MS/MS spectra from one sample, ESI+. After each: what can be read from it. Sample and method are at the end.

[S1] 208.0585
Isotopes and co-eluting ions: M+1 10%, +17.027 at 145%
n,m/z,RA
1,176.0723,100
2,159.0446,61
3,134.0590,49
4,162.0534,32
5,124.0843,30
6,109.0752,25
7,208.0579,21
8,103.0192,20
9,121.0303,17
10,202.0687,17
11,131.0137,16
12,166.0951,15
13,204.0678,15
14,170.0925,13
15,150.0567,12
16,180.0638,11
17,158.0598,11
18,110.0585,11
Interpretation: Ion formula probably C10H10NO4+. Observed at 496 s. Collision energy 14.

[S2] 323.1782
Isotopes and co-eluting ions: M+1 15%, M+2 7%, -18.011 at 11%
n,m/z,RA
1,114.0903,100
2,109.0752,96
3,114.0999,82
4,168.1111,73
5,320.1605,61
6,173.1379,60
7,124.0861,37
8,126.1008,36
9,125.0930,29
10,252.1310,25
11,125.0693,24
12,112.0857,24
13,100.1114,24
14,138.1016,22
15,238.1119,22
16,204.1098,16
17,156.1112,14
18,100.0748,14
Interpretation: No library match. Formula: undetermined. Fragments with one fitting formula: 173.1379 C7H17N4O+, 168.1111 C8H14N3O+, 156.1112 C7H14N3O+, 126.1008 C6H12N3+, 112.0857 C5H10N3+, 109.0752 C6H9N2+, 100.1114 C6H14N+. Observed at 507 s. Collision energy 23.

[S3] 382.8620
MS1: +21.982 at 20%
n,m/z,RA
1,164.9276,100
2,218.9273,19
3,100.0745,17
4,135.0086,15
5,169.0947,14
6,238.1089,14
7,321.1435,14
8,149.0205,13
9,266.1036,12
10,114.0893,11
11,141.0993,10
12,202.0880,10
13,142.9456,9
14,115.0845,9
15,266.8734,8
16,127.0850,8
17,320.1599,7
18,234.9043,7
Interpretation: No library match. Formula: undetermined. Observed at 528 s. Collision energy 28.

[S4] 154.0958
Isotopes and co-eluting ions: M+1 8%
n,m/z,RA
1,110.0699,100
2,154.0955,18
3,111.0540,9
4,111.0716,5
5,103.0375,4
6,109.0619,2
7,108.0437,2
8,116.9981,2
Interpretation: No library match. Formula candidates: C7H12N3O+ (50% of fragment height). Fragments with one fitting formula: 111.0540 C5H7N2O+, 110.0699 C5H8N3+. Possible markers: 110.0699 (histidine immonium). Observed at 539 s. Collision energy 10.

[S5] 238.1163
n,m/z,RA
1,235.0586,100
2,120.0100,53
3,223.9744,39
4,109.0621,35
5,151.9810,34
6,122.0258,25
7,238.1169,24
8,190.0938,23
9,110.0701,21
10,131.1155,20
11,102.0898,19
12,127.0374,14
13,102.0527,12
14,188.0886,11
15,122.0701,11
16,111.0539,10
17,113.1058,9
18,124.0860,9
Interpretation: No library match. Formula: undetermined. Fragments with one fitting formula: 122.0701 C6H8N3+, 113.1058 C6H13N2+, 111.0539 C5H7N2O+, 110.0701 C5H8N3+. Possible markers: 110.0701 (histidine immonium). Observed at 545 s. Collision energy 17.

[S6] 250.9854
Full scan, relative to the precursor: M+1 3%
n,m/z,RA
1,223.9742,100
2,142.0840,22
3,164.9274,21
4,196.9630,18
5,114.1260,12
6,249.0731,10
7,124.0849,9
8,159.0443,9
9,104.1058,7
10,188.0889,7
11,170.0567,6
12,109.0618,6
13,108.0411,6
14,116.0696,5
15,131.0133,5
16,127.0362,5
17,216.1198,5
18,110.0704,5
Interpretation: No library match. Formula: undetermined. Precursor loses HCN to 223.9742. Observed at 549 s. Collision energy 18.

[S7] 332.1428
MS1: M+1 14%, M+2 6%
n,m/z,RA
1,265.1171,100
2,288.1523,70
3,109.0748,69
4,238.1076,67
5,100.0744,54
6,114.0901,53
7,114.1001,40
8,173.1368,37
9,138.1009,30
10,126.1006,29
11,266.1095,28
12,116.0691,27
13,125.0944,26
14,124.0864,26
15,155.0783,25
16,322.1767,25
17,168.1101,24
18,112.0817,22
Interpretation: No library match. Formula candidates: C13H22N3O7+ (67% of fragment height). Top candidate: [M+H]+ of C13H21N3O7. If C13H22N3O7+: fragment formulas: 288.1523 C12H22N3O5+, 138.1009 C7H12N3+, 126.1006 C6H12N3+, 125.0944 C8H13O+, 124.0864 C6H10N3+, 116.0691 C5H10NO2+, 114.0901 C6H12NO+, 109.0748 C6H9N2+, 100.0744 C5H10NO+. Precursor loses CO2 to 288.1523. Observed at 560 s. Collision energy 24.

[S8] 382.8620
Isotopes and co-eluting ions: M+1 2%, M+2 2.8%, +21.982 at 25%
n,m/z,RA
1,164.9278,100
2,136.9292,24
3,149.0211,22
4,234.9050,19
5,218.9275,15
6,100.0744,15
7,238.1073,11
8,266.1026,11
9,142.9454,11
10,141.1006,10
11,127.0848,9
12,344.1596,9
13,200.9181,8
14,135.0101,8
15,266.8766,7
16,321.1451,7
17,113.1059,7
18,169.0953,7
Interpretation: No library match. Formula: undetermined. Fragments with one fitting formula: 113.1059 C6H13N2+. Observed at 573 s. Collision energy 28.

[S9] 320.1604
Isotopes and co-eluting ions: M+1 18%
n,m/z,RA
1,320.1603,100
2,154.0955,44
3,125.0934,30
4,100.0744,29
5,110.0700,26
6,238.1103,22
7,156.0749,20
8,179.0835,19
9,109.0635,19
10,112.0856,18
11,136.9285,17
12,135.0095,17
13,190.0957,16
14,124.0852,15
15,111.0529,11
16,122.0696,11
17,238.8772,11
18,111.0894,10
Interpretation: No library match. Formula: undetermined. Fragments with one fitting formula: 156.0749 C6H10N3O2+, 154.0955 C7H12N3O+, 124.0852 C6H10N3+, 122.0696 C6H8N3+, 112.0856 C5H10N3+, 110.0700 C5H8N3+. Possible markers: 110.0700 (histidine immonium). Observed at 610 s. Collision energy 23.

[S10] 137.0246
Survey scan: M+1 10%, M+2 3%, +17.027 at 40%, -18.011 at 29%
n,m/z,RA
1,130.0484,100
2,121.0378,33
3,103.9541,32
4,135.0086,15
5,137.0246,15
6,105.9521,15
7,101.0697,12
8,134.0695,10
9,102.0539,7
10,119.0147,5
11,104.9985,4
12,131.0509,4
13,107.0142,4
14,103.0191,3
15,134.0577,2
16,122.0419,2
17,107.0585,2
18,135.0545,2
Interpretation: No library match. Formula: undetermined. Fragments with one fitting formula: 102.0539 C4H8NO2+. Observed at 742 s. Collision energy 8.5.

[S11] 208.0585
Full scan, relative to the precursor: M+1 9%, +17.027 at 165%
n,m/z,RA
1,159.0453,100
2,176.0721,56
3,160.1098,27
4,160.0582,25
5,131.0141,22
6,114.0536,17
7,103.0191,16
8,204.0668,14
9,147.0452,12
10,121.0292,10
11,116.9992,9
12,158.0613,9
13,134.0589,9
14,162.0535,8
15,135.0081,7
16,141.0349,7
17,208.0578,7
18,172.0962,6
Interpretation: The ion is C10H10NO4+. May be an in-source fragment. Observed at 758 s. Collision energy 14.

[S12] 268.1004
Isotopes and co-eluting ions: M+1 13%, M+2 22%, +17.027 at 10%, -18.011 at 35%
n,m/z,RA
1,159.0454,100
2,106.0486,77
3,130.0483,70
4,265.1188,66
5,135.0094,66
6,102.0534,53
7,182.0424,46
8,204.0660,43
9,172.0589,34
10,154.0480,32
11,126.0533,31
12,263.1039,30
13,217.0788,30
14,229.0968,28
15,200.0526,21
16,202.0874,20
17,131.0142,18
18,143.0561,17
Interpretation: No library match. Formula: undetermined. Precursor loses C6H10O5 to 106.0486. Fragments with one fitting formula: 130.0483 C5H8NO3+, 106.0486 C3H8NO3+, 102.0534 C4H8NO2+. Observed at 790 s. Collision energy 19.

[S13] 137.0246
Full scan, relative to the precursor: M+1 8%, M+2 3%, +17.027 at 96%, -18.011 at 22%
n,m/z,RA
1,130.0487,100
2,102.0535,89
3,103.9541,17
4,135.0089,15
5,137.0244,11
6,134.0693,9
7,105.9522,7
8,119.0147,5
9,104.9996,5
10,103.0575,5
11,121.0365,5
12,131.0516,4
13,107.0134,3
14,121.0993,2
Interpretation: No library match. Formula: undetermined. Observed at 872 s. Collision energy 8.5.

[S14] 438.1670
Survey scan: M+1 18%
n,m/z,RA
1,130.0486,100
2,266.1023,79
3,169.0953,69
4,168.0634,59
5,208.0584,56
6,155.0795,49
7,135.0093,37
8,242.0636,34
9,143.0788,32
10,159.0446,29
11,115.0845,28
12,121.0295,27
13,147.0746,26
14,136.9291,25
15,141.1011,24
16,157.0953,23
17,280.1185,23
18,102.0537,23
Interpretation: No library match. Formula: undetermined. Fragments with one fitting formula: 147.0746 C5H11N2O3+, 130.0486 C5H8NO3+, 102.0537 C4H8NO2+. Observed at 897 s. Collision energy 33.

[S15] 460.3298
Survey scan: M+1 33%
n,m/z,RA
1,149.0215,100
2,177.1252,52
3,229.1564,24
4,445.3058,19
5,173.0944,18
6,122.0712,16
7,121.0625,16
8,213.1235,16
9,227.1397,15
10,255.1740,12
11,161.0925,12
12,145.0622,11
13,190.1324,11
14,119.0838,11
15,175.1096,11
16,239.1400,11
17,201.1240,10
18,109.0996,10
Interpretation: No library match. Formula: undetermined. Fragments with one fitting formula: 119.0838 C9H11+, 109.0996 C8H13+. Observed at 1002 s. Collision energy 34.

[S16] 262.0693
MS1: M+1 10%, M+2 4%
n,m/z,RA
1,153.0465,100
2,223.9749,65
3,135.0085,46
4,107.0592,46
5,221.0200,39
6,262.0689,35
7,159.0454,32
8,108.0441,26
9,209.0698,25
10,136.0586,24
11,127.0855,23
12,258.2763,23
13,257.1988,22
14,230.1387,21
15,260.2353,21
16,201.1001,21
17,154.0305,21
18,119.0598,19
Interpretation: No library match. Formula: undetermined. Fragments with one fitting formula: 108.0441 C6H6NO+, 107.0592 C6H7N2+. Observed at 1373 s. Collision energy 18.5.

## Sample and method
Organism or sample type: Homo sapiens
MS platform: Agilent 6550 QTOF
Method: HILIC positive mode
Material: follicular fluid
Clinical group: unexplained infertility
This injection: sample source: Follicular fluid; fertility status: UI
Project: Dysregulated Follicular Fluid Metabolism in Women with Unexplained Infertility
